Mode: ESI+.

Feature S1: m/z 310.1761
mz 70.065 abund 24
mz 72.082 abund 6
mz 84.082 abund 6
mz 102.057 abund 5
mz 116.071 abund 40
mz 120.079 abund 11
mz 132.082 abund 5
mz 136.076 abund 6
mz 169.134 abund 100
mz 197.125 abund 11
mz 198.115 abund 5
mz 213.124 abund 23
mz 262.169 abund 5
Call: Likely formula C15H23N3O4 ([M+H]+, ion C15H24N3O4+). Elutes at 61 s.
Annotated peaks: 213.124 C10H17N2O3+ loss of C5H7NO; 169.134 C9H17N2O+ loss of C6H7NO3; 136.076 C8H10NO+ loss of C7H14N2O3; 120.079 C8H10N+ loss of C7H14N2O4; 116.071 C5H10NO2+ loss of C10H14N2O2; 84.082 C5H10N+; 72.082 C4H10N+; 70.065 C4H8N+
Chance of each structure: Pro-Pro-Pro, O=C(O)C1CCCN1C(=O)C1CCCN1C(=O)C1CCCN1 as [M+H]+, p=0.28; CC(C)C(N)C(=O)N1CCCC1C(=O)N1CCC(O)C1C(=O)O as [M+H-H2O]+ (in silico), p=0.03; other, p=0.69

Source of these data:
Source given for the study: food metagenome
Mass spectrometer: maXis
Run details: extract: ethanol-water (19:1); material: Spleen_beef; setting: solid material, frozen; method: C18 reverse phase UHPLC, ESI positive, Bruker maXis impact HD
Project: GFOP - Food - Beverage - Data set 1
